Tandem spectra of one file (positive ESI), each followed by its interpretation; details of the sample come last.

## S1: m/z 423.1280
strong (>30%): 405.123 423.128 [C20H23O10+ (precursor)]
medium (5-30%): 201.092 [C13H13O2+] 227.107 [C15H15O2+] 229.087 [C14H13O3+] 267.102 [C17H15O3+] 271.098 [C16H15O4+] 285.113 [C17H17O4+] 313.109 331.118 [C18H19O6+] 341.106 341.140 359.111 359.157 377.124 [C19H21O8+] 387.101 387.152 405.165
Result: Best ion formula, uncertain: C20H23O10+. It comes off at 3.6 min.

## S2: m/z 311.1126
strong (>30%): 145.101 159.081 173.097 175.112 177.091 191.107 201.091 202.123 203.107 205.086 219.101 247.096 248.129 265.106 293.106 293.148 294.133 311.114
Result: Reads as calcium adduct ion (CaC9H23N2O7+). It comes off at 3.7 min.

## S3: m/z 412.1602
strong (>30%): 331.118 [C18H19O6+] 349.129 [C18H21O7+] 359.113 [C19H19O7+] 359.151 376.142 377.124 [C19H21O8+] 394.153 395.132 412.154
medium (5-30%): 257.118 [C16H17O3+] 269.118 [C17H17O3+] 285.112 [C17H17O4+] 287.127 303.124 [C17H19O5+] 313.108 [C18H17O5+] 313.144 341.140 377.162
Result: Likely formula C19H22O9 ([M+NH4]+, ion C19H26NO9+). It comes off at 3.8 min.

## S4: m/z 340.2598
strong (>30%): 209.165 [C12H21N2O+] 322.249 [C18H32N3O2+] 340.260 [C18H34N3O3+ (precursor)]
medium (5-30%): 96.081 [C6H10N+] 113.107 [C6H13N2+] 114.091 [C6H12NO+] 226.192 [C12H24N3O+] 227.176 [C12H23N2O2+]
weak (<5%): 322.129
Result: Likely O=C1CCCCCNC(=O)CCCCCNC(=O)CCCCCN1 (C18H33N3O3, [M+H]+). Class: Lactams. It comes off at 3.8 min.
Candidates for C18H33N3O3 [M+H]+, with the chance of each: O=C1CCCCCNC(=O)CCCCCNC(=O)CCCCCN1: 75% | other: 25%

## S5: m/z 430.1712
strong (>30%): 88.039 89.060 [C4H9O2+] 133.086 [C6H13O3+] 327.202 331.118 [C18H19O6+] 349.129 [C18H21O7+] 377.122 395.135 [C19H23O9+]
medium (5-30%): 177.112 [C8H17O4+] 257.118 [C16H17O3+] 285.113 [C17H17O4+] 289.108 [C16H17O5+] 303.123 [C17H19O5+] 313.107 [C18H17O5+] 335.113 [C17H19O7+] 359.112 [C19H19O7+] 367.141 413.147
Result: The ion is C19H28NO10+. It comes off at 3.8 min.

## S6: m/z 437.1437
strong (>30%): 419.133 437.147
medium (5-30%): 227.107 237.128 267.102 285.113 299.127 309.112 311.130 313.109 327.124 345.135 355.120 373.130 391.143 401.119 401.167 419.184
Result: Reads as calcium adduct ion (CaC15H29N2O10+). It comes off at 3.8 min.

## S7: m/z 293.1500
strong (>30%): 293.150 [C15H21N2O4+ (precursor)]
medium (5-30%): 124.076 [C7H10NO+] 159.117 [C12H15+] 176.107 [C11H14NO+] 187.112 [C13H15O+] 201.091 [C13H13O2+] 202.123 [C13H16NO+] 204.139 [C13H18NO+] 206.104 229.121 230.118 [C14H16NO2+] 247.093 247.147 248.128 [C14H18NO3+] 249.160 [C14H21N2O2+] 275.099 275.138 276.122 [C15H18NO4+]
Result: The ion is C15H21N2O4+. It comes off at 3.8 min.

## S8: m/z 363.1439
strong (>30%): 213.091 [C14H13O2+] 215.106 [C14H15O2+] 227.106 [C15H15O2+] 241.122 [C16H17O2+] 255.102 [C16H15O3+] 255.138 [C17H19O2+] 259.097 [C15H15O4+] 273.113 283.133 [C18H19O3+] 301.108 301.145 [C18H21O4+] 319.120 329.104 329.142 347.116 347.157
medium (5-30%): 185.096 [C13H13O+] 319.158
Result: Likely formula C19H22O7 ([M+H]+, ion C19H23O7+). It comes off at 3.9 min.

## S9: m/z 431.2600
strong (>30%): 89.060 [C4H9O2+] 133.086 [C6H13O3+] 371.228 [C16H35O9+]
medium (5-30%): 88.039 [C3H6NO2+] 177.112 [C8H17O4+] 350.132 378.124 396.137
weak (<5%): 217.086 [C13H13O3+] 221.138 [C10H21O5+] 332.120
Result: Likely formula C17H35NO10 ([M+NH4]+, ion C17H39N2O10+). It comes off at 3.9 min.
Candidates for C17H35NO10 [M+NH4]+, with the chance of each: NC(=O)OCCOCCOCCOCCOCCOCCOCCOCCO (in silico): 22% | other: 78%

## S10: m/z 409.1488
strong (>30%): 327.124 [C19H19O5+] 345.135 373.130 391.144 409.150 [C20H25O9+ (precursor)]
medium (5-30%): 211.112 [C15H15O+] 215.107 [C14H15O2+] 253.124 257.118 [C16H17O3+] 281.118 [C18H17O3+] 285.113 [C17H17O4+] 299.128 [C18H19O4+] 303.123 [C17H19O5+] 345.097 [C18H17O7+] 355.118 [C20H19O6+] 363.103 363.149 391.103
Result: The ion is C20H25O9+. It comes off at 3.9 min.

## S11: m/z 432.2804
strong (>30%): 89.060 [C4H9O2+ (*CCOCCO)] 133.086 [C6H13O3+ (*CCOCCOCCO)]
medium (5-30%): 87.044 [C4H7O2+] 177.112 [C8H17O4+ (*CCOCCOCCOCCO)] 415.254 [C18H39O10+]
Result: Likely Nonaethylene glycol, OCCOCCOCCOCCOCCOCCOCCOCCOCCO (C18H38O10, [M+NH4]+). Class: Organooxygen compounds. It comes off at 3.9 min.
Candidates for C18H38O10 [M+NH4]+, with the chance of each: Nonaethylene glycol, OCCOCCOCCOCCOCCOCCOCCOCCOCCO: 88% | other: 12%

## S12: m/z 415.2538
strong (>30%): 89.060 [C4H9O2+ (*CCOCCO)] 133.086 [C6H13O3+ (*CCOCCOCCO)]
medium (5-30%): 87.044 [C4H7O2+] 177.112 [C8H17O4+ (*CCOCCOCCOCCO)]
Result: Likely Nonaethylene glycol, OCCOCCOCCOCCOCCOCCOCCOCCOCCO (C18H38O10, [M+H]+). Class: Organooxygen compounds. It comes off at 3.9 min.
Candidates for C18H38O10 [M+H]+, with the chance of each: Nonaethylene glycol, OCCOCCOCCOCCOCCOCCOCCOCCOCCO: 89% | other: 11%

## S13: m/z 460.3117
strong (>30%): 89.060 [C4H9O2+] 133.086 [C6H13O3+] 177.112 [C8H17O4+] 415.254 [C18H39O10+]
medium (5-30%): 273.112 301.108 315.124 333.134 347.114 361.129 365.124 379.101 379.142 389.121 397.111 397.150 407.135 425.149
Result: Likely formula C20H42O10 ([M+NH4]+, ion C20H46NO10+). Class: Organooxygen compounds. A better scan would help confirm this. It comes off at 3.9 min.

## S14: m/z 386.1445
strong (>30%): 259.097 [C15H15O4+] 277.108 [C15H17O5+] 287.128 305.102 [C16H17O6+] 305.139 315.123 323.113 [C16H19O7+] 323.149 333.097 [C17H17O7+] 333.134 351.107 [C17H19O8+] 351.145 369.119 [C17H21O9+] 369.155
medium (5-30%): 215.106 [C14H15O2+] 259.133 [C16H19O3+] 287.092 [C16H15O5+] 368.131
Result: Likely formula C17H20O9 ([M+NH4]+, ion C17H24NO9+). It comes off at 3.9 min.

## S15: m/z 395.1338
strong (>30%): 285.113 [C17H17O4+] 313.107 [C18H17O5+] 331.119 349.132 359.114 [C19H19O7+] 377.121 395.134 [C19H23O9+ (precursor)]
medium (5-30%): 215.107 [C14H15O2+] 239.107 [C16H15O2+] 241.123 [C16H17O2+] 243.102 [C15H15O3+] 257.117 [C16H17O3+] 271.097 [C16H15O4+] 289.107 [C16H17O5+] 303.124 [C17H19O5+] 313.144 341.139 377.165
Result: Likely formula C19H22O9 ([M+H]+, ion C19H23O9+). It comes off at 3.9 min.

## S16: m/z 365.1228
strong (>30%): 301.108 [C17H17O5+] 347.117 347.157 365.124 [C18H21O8+ (precursor)]
medium (5-30%): 199.112 [C14H15O+] 213.091 [C14H13O2+] 215.107 [C14H15O2+] 227.107 [C15H15O2+] 241.122 [C16H17O2+] 255.102 [C16H15O3+] 255.138 259.096 273.113 [C16H17O4+] 283.133 301.145 319.120 329.104 329.140
Result: Best ion formula, uncertain: C18H21O8+. It comes off at 4.0 min.

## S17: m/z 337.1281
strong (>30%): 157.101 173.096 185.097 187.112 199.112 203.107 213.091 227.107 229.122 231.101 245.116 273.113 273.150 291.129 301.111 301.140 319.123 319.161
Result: Neutral losses: CH2O2 + H2O to 273.113. By mass alone: 157.101 C12H13+. It comes off at 4.0 min.

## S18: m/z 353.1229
strong (>30%): 173.096 [C12H13O+] 215.107 [C14H15O2+] 229.122 [C15H17O2+] 243.102 [C15H15O3+] 261.112 [C15H17O4+] 271.097 [C16H15O4+] 271.133 289.108 [C16H17O5+] 289.144 307.120 317.103 [C17H17O6+] 317.140 335.116 335.155 353.125 [C17H21O8+ (precursor)]
medium (5-30%): 187.112 [C13H15O+] 199.112 [C14H15O+] 247.095
Result: Best ion formula, uncertain: C17H21O8+. It comes off at 4.0 min.

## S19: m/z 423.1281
strong (>30%): 359.154 387.147 405.119 [C20H21O9+] 405.165 423.128 [C20H23O10+ (precursor)]
medium (5-30%): 215.107 [C14H15O2+] 227.107 [C15H15O2+] 269.118 [C17H17O3+] 285.113 [C17H17O4+] 299.129 313.108 [C18H17O5+] 313.144 331.119 341.103 [C19H17O6+] 341.139 359.109 377.126 377.172
Result: The ion is C20H23O10+. A better scan would help confirm this. It comes off at 4.0 min.

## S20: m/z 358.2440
strong (>30%): 89.060 [C4H9O2+] 103.075 [C5H11O2+] 133.086 [C6H13O3+] 147.102 [C7H15O3+] 323.114
medium (5-30%): 177.113 [C8H17O4+] 203.107 231.102 249.112 259.097 277.108 295.118 305.103 305.139 323.150 341.124 341.217 [C15H33O8+] 358.240 [C15H36NO8+ (precursor)]
Result: Tentatively COCCOCCOCCOCCOCCOCCOCCO or a related isomer (C15H32O8, [M+NH4]+). Class: Organooxygen compounds. It comes off at 4.0 min.
Candidates for C15H32O8 [M+NH4]+, with the chance of each: COCCOCCOCCOCCOCCOCCOCCO: 40% | other: 60%

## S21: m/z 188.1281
strong (>30%): 107.086 [C8H11+] 125.096 [C8H13O+] 170.118 [C9H16NO2+]
medium (5-30%): 79.054 [C6H7+] 83.086 [C6H11+] 97.101 [C7H13+] 124.112 [C8H14N+] 135.080 [C9H11O+] 142.123 [C8H16NO+] 152.107 [C9H14NO+] 153.091 [C9H13O2+]
weak (<5%): 93.070 [C7H9+] 171.102 [C9H15O3+]
Result: Tentatively 9-amino-9-oxononanoic acid, NC(=O)CCCCCCCC(=O)O (C9H17NO3, [M+H]+). Class: Fatty Acyls. It comes off at 4.1 min.
Candidates for C9H17NO3 [M+H]+, with the chance of each: 9-amino-9-oxononanoic acid, NC(=O)CCCCCCCC(=O)O: 53% | 8-amino-7-oxononanoic acid, CC(N)C(=O)CCCCCC(=O)O: 7% | 8-amino-2-methyl-8-oxooctanoic acid, CC(CCCCCC(N)=O)C(=O)O: 5% | other: 35%

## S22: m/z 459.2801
strong (>30%): 89.060 [C4H9O2+ (*CCOCCO)] 133.086 [C6H13O3+ (*CCOCCOCCO)]
medium (5-30%): 87.044 [C4H7O2+] 177.113 [C8H17O4+ (*CCOCCOCCOCCO)]
Result: Likely decaethylene glycol, OCCOCCOCCOCCOCCOCCOCCOCCOCCOCCO (C20H42O11, [M+H]+). Class: Organooxygen compounds. It comes off at 4.1 min.
Candidates for C20H42O11 [M+H]+, with the chance of each: decaethylene glycol, OCCOCCOCCOCCOCCOCCOCCOCCOCCOCCO: 90% | other: 10%

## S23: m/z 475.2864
strong (>30%): 89.060 [C4H9O2+] 133.086 [C6H13O3+] 415.254 [C18H39O10+]
medium (5-30%): 87.044 [C4H7O2+] 88.040 [C3H6NO2+] 93.070 [C7H9+] 95.049 [C6H7O+] 109.065 [C7H9O+] 135.081 [C9H11O+] 145.101 [C11H13+] 157.101 [C12H13+] 177.112 [C8H17O4+] 221.138 [C10H21O5+] 223.113 [C16H15O+] 422.157 440.164 457.148 457.202
Result: Tentatively NC(=O)OCCOCCOCCOCCOCCOCCOCCOCCOCCO (C19H39NO11, [M+NH4]+). It comes off at 4.1 min.
Candidates for C19H39NO11 [M+NH4]+, with the chance of each: NC(=O)OCCOCCOCCOCCOCCOCCOCCOCCOCCO: 68% | other: 32%

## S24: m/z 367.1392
strong (>30%): 215.107 [C14H15O2+] 229.122 [C15H17O2+] 243.101 [C15H15O3+] 257.118 [C16H17O3+] 275.129 [C16H19O4+] 285.113 [C17H17O4+] 303.123 [C17H19O5+] 321.135 331.119 [C18H19O6+] 349.131 367.141 [C18H23O8+ (precursor)]
medium (5-30%): 157.101 [C12H13+] 173.096 [C12H13O+] 199.112 [C14H15O+] 201.091 [C13H13O2+] 211.112 [C15H15O+] 289.109 331.156
Result: Likely formula C18H22O8 ([M+H]+, ion C18H23O8+). It comes off at 4.2 min.

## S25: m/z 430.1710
strong (>30%): 303.123 [C17H19O5+] 331.118 [C18H19O6+] 349.129 [C18H21O7+] 367.139 [C18H23O8+] 377.123 [C19H21O8+] 377.162 395.132
medium (5-30%): 243.102 257.119 285.113 [C17H17O4+] 289.107 [C16H17O5+] 313.144 321.134 [C17H21O6+] 331.155 335.113 [C17H19O7+] 359.113 [C19H19O7+] 359.148 413.143
Result: Likely formula C19H24O10 ([M+NH4]+, ion C19H28NO10+). It comes off at 4.2 min.

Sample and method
Source given for the study: environmental samples
Instrument: Q Exactive
Preparation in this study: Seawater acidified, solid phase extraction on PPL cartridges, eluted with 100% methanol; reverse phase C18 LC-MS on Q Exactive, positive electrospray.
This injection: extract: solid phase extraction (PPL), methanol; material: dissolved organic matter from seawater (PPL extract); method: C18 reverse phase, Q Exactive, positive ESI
Dataset: Lab ETNP 2017 and 2018
Tags: DOM, marine metabolomes
Repository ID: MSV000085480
